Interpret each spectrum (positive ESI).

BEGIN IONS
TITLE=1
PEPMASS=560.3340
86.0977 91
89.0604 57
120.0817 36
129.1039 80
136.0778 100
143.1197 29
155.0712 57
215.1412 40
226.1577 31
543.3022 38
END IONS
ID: Small ions: 120.0817 C8H10N+, 89.0604 C4H9O2+, 86.0977 C5H12N+. Possible markers: 120.0817 (phenylalanine immonium), 89.0604 (polyethylene glycol unit), 86.0977 (leucine or isoleucine immonium). Observed at 191 s.

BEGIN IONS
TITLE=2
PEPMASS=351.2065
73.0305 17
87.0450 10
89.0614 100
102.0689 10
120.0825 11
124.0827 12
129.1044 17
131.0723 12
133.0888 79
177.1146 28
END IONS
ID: Small ions: 87.0450 C4H7O2+. Observed at 212 s.

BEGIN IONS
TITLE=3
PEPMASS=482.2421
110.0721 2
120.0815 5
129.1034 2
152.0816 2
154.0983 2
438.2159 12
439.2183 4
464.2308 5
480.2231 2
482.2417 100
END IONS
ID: Mass differences fit H2O to 464.2308. Small ions: 129.1034 C6H13N2O+, 120.0815 C8H10N+. Possible markers: 120.0815 (phenylalanine immonium). Observed at 169 s.

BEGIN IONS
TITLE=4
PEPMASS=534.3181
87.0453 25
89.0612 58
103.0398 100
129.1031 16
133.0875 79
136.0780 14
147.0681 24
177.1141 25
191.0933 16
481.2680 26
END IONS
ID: Small ions: 129.1031 C6H13N2O+, 87.0453 C4H7O2+. Observed at 194 s.

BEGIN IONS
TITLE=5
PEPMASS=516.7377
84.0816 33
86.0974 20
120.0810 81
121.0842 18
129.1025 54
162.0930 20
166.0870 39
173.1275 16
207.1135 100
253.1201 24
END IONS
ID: Small ions: 120.0810 C8H10N+, 86.0974 C5H12N+, 84.0816 C5H10N+. Possible markers: 120.0810 (phenylalanine immonium), 86.0974 (leucine or isoleucine immonium), 84.0816 (lysine or pipecolate immonium). Observed at 172 s.

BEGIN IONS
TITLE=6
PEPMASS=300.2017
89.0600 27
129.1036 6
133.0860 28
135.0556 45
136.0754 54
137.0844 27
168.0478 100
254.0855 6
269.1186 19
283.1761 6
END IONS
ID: Composition C12H30NO7+; not identified further. A better scan would help confirm this. Much of the strong signal is not assigned to this ion. Observed at 113 s.

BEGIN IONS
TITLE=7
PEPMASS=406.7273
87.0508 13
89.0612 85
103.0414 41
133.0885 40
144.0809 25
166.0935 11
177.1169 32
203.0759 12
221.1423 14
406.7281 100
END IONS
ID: Small ions: 144.0809 C10H10N+. Observed at 221 s.

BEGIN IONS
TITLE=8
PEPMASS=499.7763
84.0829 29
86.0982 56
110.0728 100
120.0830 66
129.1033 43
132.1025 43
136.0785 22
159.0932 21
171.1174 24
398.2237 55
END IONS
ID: Small ions: 171.1174 C13H15+, 132.1025 C6H14NO2+, 129.1033 C6H13N2O+. Observed at 205 s.

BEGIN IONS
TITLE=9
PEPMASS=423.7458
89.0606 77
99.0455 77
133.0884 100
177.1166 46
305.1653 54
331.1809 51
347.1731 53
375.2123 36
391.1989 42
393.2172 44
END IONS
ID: Small ions: 89.0606 C4H9O2+. Possible markers: 89.0606 (polyethylene glycol unit). Observed at 219 s.

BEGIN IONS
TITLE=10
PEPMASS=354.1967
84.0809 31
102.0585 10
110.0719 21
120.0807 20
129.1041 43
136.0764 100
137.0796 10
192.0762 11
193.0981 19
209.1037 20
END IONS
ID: Small ions: 136.0764 C8H10NO+, 120.0807 C8H10N+, 84.0809 C5H10N+. Possible markers: 136.0764 (tyrosine immonium), 120.0807 (phenylalanine immonium), 84.0809 (lysine or pipecolate immonium). Observed at 161 s.

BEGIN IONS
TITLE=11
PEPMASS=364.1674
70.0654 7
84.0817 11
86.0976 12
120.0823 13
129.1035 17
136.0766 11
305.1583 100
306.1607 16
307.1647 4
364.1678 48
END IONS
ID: Small ions: 136.0766 C8H10NO+, 129.1035 C6H13N2O+, 86.0976 C5H12N+, 84.0817 C5H10N+, 70.0654 C4H8N+. Observed at 157 s.

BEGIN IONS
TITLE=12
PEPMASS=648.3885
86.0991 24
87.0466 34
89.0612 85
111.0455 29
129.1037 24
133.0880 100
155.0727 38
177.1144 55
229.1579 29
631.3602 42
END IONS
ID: Tentative composition C28H54N7O10+. Another ion of the same compound would help confirm this. Observed at 202 s.
Fragment ions: m/z 229.1579 C16H21O+ | m/z 631.3602 C28H51N6O10+ (NH3 lost)

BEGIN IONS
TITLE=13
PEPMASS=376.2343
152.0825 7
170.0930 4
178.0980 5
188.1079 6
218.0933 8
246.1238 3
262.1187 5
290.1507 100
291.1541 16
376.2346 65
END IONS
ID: No annotation. Observed at 152 s.

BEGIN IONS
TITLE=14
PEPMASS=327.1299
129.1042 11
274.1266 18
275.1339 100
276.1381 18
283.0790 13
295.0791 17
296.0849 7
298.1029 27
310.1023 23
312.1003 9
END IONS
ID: Mass differences fit NH3 to 310.1023. Tentative formulas, best first: C13H19N4O6+ 0.46; C17H19N4OS+ 0.08. Observed at 197 s.

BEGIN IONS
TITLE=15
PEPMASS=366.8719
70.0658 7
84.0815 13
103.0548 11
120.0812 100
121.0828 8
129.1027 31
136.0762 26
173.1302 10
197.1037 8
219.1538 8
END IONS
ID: Small ions: 120.0812 C8H10N+, 103.0548 C8H7+, 84.0815 C5H10N+, 70.0658 C4H8N+. Possible markers: 120.0812 (phenylalanine immonium). Observed at 177 s.

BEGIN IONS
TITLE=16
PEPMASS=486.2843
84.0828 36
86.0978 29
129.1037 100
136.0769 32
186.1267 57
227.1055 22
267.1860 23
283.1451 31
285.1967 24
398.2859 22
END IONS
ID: No confident match or formula. Observed at 203 s.

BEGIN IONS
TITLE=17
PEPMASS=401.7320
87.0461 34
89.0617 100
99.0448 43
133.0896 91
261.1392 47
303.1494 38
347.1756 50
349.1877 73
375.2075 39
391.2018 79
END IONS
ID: Small ions: 99.0448 C5H7O2+. Observed at 216 s.

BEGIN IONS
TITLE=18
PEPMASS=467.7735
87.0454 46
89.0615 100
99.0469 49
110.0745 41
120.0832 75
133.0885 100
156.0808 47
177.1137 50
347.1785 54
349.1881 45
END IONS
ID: Small ions: 156.0808 C11H10N+. Observed at 226 s.

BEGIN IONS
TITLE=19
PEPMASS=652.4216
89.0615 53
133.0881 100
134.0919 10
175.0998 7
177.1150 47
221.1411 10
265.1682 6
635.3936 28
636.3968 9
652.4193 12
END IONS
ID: Tentative composition C32H62NO12+. This spectrum alone may not be enough to confirm it. Observed at 207 s.
Fragment ions: m/z 635.3936 C32H59O12+ (NH3 lost) | m/z 652.4193 C32H62NO12+ precursor

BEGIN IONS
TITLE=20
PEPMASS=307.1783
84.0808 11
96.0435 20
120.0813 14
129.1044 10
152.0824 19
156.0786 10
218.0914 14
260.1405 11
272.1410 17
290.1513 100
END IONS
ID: Mass differences fit NH3 to 290.1513, H2O + NH3 to 272.1410. Small ions: 120.0813 C8H10N+, 84.0808 C5H10N+. Tentative formulas, best first: C15H23N4O3+ 0.43. Observed at 175 s.

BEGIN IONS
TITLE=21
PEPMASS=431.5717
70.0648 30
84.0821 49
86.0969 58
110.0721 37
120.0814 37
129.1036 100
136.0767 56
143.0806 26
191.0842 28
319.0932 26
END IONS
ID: Small ions: 120.0814 C8H10N+, 86.0969 C5H12N+, 70.0648 C4H8N+. Possible markers: 120.0814 (phenylalanine immonium), 86.0969 (leucine or isoleucine immonium), 70.0648 (proline immonium). Observed at 164 s.

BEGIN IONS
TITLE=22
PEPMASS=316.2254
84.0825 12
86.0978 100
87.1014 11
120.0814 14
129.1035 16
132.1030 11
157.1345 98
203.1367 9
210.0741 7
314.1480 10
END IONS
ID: Tentative composition C15H30N3O4+. A better scan would help confirm this. Observed at 180 s.

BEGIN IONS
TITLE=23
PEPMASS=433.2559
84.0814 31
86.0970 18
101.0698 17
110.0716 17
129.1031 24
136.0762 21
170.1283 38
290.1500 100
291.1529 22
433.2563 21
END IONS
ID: Small ions: 129.1031 C6H13N2O+, 101.0698 C4H9N2O+, 86.0970 C5H12N+, 84.0814 C5H10N+. Possible markers: 86.0970 (leucine or isoleucine immonium), 84.0814 (lysine or pipecolate immonium). Observed at 153 s.

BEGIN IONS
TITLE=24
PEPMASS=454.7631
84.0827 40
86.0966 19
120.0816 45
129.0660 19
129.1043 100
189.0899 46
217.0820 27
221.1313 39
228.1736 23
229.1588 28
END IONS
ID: Small ions: 120.0816 C8H10N+, 86.0966 C5H12N+. Possible markers: 120.0816 (phenylalanine immonium), 86.0966 (leucine or isoleucine immonium). Observed at 195 s.

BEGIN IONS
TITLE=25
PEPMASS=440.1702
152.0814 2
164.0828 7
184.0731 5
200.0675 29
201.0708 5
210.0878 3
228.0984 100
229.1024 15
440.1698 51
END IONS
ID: Tentative formulas, best first: C16H30N3O9S+ 0.11. Observed at 109 s.

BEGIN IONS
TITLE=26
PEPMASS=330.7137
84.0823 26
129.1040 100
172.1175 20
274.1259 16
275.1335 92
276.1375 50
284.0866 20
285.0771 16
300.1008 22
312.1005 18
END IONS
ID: No annotation. Observed at 196 s.

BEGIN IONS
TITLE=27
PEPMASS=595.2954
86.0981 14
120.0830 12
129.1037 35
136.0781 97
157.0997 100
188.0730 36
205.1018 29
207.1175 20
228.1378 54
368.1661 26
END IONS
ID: Tentative formulas, best first: C32H43N4O5S+ 0.09. Observed at 206 s.

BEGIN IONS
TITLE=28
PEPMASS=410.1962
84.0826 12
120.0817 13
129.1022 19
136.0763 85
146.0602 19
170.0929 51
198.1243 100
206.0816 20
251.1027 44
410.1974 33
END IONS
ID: Ion C19H28N3O7+, likely [M+H]+ of C19H27N3O7; structure open. A better scan would help confirm this. Observed at 166 s.
Fragment ions: m/z 120.0817 C8H10N+ | m/z 129.1022 C6H13N2O+ | m/z 136.0763 C8H10NO+ | m/z 146.0602 C9H8NO+ | m/z 170.0929 C7H12N3O2+ | m/z 198.1243 C9H16N3O2+ | m/z 206.0816 C11H12NO3+ | m/z 251.1027 C12H15N2O4+ (C7H13NO3 lost)
Chance of each structure for C19H27N3O7 [M+H]+: 0.08 Asp-Tyr-Ile, CCC(C)C(NC(=O)C(Cc1ccc(O)cc1)NC(=O)C(N)CC(=O)O)C(=O)O | 0.08 Asp-Tyr-Leu, CC(C)CC(NC(=O)C(Cc1ccc(O)cc1)NC(=O)C(N)CC(=O)O)C(=O)O | 0.84 something else

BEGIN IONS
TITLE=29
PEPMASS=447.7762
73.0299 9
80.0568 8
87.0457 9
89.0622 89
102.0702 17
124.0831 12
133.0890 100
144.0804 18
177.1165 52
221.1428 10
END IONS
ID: Small ions: 144.0804 C10H10N+. Observed at 227 s.

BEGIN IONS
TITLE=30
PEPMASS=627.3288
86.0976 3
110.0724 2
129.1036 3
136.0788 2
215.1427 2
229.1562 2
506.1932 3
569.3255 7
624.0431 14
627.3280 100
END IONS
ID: Small ions: 86.0976 C5H12N+. Possible markers: 86.0976 (leucine or isoleucine immonium). Observed at 206 s.

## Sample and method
Organism or sample type: Homo sapiens
MS platform: maXis
Preparation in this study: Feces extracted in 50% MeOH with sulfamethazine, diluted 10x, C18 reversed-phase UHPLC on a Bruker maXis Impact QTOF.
Material: feces
Treatment: with buffer
Method: C18 RP-UHPLC, Bruker maXis Impact
Extract: 50% methanol
Clinical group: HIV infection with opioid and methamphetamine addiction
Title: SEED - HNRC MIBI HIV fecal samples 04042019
